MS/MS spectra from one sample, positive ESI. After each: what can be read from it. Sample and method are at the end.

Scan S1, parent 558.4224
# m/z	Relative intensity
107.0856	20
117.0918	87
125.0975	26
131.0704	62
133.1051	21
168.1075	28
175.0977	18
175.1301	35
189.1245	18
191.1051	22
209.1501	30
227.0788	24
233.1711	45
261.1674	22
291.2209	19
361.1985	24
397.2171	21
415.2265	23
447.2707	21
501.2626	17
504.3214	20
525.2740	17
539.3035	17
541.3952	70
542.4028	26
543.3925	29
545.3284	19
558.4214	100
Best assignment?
Tentative composition C27H60NO10+. This scan alone may not settle the call. tR 4.6 min.

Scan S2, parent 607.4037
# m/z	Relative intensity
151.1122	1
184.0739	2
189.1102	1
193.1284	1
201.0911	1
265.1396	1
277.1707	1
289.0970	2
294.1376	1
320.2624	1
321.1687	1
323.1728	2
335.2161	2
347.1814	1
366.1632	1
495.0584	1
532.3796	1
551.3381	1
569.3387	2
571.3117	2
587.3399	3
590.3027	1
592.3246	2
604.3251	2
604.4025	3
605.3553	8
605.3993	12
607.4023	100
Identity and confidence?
Tentative composition C29H60NaO11+. This ion alone may not settle the call. tR 4.6 min.

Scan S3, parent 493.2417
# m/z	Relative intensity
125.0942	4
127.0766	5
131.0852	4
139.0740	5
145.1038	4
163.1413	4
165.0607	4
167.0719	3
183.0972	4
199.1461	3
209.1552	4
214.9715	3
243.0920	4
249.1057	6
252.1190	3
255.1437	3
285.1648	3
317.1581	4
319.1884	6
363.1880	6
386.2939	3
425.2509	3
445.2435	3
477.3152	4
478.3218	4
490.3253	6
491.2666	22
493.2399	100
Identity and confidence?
Tentative composition C24H38NaO9+. This ion alone may not settle the call. tR 4.6 min.

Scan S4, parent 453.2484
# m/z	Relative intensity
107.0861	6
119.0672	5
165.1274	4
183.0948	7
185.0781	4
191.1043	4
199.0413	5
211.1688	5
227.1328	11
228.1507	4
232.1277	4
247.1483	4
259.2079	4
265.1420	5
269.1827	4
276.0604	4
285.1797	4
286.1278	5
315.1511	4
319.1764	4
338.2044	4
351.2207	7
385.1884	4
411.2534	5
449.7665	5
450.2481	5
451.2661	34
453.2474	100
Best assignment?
Tentative composition C24H37O8+. This ion alone may not settle the call. tR 4.6 min.

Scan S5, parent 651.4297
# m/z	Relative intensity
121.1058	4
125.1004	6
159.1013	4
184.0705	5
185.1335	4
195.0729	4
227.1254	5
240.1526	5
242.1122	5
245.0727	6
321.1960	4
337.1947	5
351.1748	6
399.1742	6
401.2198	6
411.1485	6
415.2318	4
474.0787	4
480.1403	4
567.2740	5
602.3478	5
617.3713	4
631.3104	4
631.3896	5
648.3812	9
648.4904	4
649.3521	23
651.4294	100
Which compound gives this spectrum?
Small ions: 159.1013 C8H15O3+. tR 4.6 min.

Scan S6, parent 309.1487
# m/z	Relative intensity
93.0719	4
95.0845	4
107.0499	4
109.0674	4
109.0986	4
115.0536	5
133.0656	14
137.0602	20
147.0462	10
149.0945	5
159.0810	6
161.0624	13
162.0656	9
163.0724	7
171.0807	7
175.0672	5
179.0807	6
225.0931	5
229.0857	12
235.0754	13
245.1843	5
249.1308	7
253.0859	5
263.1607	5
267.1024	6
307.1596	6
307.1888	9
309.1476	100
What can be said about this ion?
Tentative composition C20H21O3+. tR 4.6 min.

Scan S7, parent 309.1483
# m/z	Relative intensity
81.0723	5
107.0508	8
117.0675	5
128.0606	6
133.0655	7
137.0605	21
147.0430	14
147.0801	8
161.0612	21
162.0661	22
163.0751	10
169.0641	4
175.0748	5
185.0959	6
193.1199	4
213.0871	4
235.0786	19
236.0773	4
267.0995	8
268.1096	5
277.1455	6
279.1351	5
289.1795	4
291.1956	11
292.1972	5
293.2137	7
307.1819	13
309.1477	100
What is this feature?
Tentative composition C20H21O3+. This scan alone may not settle the call. tR 4.6 min.

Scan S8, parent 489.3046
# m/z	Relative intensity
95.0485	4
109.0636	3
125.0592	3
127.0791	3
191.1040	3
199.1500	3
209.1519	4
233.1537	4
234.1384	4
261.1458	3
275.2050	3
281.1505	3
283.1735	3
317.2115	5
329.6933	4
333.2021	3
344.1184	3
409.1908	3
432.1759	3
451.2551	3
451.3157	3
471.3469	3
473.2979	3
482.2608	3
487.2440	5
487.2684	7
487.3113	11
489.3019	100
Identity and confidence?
Tentative composition C23H46NaO9+. This ion alone may not settle the call. tR 4.6 min.

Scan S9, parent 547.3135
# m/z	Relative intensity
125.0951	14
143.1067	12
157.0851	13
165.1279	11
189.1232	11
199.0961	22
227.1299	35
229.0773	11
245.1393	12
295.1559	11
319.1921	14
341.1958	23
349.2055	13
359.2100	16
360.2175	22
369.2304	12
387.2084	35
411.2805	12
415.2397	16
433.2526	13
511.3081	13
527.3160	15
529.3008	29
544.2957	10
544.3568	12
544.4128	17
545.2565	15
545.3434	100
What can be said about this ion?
Losses from the precursor: H2O to 529.3008. Small ions: 143.1067 C8H15O2+. tR 4.6 min.

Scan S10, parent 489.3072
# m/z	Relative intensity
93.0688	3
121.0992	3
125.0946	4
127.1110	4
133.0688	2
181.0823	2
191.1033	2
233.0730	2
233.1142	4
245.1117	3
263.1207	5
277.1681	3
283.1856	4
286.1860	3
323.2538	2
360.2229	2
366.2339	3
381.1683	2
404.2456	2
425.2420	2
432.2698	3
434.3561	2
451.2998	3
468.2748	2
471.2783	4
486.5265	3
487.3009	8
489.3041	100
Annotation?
Unassigned. tR 4.7 min.

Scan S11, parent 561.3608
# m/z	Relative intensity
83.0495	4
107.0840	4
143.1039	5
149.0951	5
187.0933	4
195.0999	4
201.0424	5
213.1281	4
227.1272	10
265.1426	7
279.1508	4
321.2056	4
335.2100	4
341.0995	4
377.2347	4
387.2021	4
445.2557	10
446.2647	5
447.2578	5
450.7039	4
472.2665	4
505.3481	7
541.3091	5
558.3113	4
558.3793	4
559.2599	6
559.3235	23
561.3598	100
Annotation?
Small ions: 83.0495 C5H7O+. tR 4.7 min.

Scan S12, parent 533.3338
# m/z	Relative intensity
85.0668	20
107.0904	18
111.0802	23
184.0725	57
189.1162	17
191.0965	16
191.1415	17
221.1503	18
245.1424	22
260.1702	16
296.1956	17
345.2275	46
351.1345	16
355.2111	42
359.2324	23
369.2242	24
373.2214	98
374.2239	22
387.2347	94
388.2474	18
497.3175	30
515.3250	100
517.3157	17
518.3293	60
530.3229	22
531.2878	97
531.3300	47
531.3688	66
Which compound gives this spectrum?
Small ions: 111.0802 C7H11O+. tR 4.7 min.

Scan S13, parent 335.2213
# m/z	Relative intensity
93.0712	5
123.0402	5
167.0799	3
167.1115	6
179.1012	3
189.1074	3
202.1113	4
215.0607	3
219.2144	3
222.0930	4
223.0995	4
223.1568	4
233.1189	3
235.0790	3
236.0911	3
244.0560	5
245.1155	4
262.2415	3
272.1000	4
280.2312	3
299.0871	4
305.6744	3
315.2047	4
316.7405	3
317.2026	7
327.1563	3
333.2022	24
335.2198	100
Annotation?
Tentative composition C20H31O4+. tR 4.7 min.

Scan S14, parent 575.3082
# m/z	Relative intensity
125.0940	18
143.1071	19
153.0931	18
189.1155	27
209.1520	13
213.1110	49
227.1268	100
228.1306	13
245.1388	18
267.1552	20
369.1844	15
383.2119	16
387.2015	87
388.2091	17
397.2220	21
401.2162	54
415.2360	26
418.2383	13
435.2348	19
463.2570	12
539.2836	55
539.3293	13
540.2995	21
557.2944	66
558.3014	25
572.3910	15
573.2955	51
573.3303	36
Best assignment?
Tentative composition C28H47O12+. This scan alone may not settle the call. Confidence 0.81. tR 4.7 min.
Peak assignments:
  m/z 143.1071 C8H15O2+
  m/z 213.1110 C11H17O4+
  m/z 227.1268 C12H19O4+
  m/z 245.1388 C12H21O5+
  m/z 387.2015 C19H31O8+ (loss of C9H16O4)
  m/z 388.2091 C19H32O8+•
  m/z 397.2220 C21H33O7+ (loss of C7H14O5)
  m/z 401.2162 C20H33O8+ (loss of C8H14O4)
  m/z 539.2836 C28H43O10+ (loss of 2 H2O)
  m/z 557.2944 C28H45O11+ (loss of H2O)
  m/z 558.3014 C28H46O11+•

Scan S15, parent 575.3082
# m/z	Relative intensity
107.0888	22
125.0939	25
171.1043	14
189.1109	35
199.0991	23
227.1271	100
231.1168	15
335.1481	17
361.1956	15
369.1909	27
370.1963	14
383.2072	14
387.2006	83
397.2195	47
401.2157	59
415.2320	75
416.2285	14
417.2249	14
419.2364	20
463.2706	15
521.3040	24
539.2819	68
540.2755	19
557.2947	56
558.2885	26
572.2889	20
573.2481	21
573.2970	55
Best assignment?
Tentative composition C28H47O12+. This scan alone may not settle the call. Confidence 0.78. tR 4.7 min.
Peak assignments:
  m/z 189.1109 C9H17O4+
  m/z 227.1271 C12H19O4+
  m/z 231.1168 C18H15+
  m/z 369.1909 C19H29O7+
  m/z 370.1963 C19H30O7+•
  m/z 383.2072 C20H31O7+ (loss of C8H16O5)
  m/z 387.2006 C19H31O8+ (loss of C9H16O4)
  m/z 397.2195 C21H33O7+ (loss of C7H14O5)
  m/z 401.2157 C20H33O8+ (loss of C8H14O4)
  m/z 415.2320 C21H35O8+ (loss of C7H12O4)
  m/z 539.2819 C28H43O10+ (loss of 2 H2O)
  m/z 557.2947 C28H45O11+ (loss of H2O)

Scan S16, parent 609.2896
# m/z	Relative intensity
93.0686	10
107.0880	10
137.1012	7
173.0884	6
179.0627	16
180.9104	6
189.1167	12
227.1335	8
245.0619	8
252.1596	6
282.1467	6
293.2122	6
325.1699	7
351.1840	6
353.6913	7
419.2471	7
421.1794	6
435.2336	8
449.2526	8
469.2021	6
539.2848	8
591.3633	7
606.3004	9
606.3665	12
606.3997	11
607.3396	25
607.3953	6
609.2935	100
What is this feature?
No annotation. tR 4.7 min.

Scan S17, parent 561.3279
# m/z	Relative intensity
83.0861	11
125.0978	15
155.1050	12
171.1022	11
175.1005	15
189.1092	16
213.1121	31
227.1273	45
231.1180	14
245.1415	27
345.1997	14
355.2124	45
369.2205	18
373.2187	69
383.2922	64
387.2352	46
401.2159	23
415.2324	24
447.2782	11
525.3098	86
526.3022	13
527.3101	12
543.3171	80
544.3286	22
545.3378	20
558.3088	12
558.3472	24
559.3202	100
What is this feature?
Ion formula C28H49O11+; adduct and structure open. This scan alone may not settle the call. tR 4.8 min.

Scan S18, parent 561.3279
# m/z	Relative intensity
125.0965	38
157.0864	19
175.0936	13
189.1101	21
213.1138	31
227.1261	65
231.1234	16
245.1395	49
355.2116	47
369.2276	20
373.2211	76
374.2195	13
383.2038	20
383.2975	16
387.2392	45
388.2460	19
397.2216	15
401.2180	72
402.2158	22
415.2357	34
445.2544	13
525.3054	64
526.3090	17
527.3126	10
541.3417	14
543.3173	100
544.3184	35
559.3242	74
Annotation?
Tentative composition C28H49O11+. This scan alone may not settle the call. tR 4.8 min.

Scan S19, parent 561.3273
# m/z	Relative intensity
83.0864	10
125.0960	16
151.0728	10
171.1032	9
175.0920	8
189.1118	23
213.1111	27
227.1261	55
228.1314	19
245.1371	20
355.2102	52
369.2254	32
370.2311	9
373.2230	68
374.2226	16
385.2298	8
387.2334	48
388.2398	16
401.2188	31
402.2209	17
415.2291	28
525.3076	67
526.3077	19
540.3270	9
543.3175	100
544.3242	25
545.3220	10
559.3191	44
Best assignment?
Ion C28H49O11+, likely [M+H]+ of C28H48O11; structure open. This scan alone may not settle the call. Confidence 0.77. tR 4.8 min.
Peak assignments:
  m/z 83.0864 C6H11+
  m/z 125.0960 C8H13O+
  m/z 189.1118 C9H17O4+
  m/z 213.1111 C11H17O4+
  m/z 245.1371 C12H21O5+
  m/z 355.2102 C19H31O6+
  m/z 369.2254 C20H33O6+ (loss of C8H16O5)
  m/z 373.2230 C19H33O7+ (loss of C9H16O4)
  m/z 543.3175 C28H47O10+ (loss of H2O)
  m/z 544.3242 C28H48O10+•
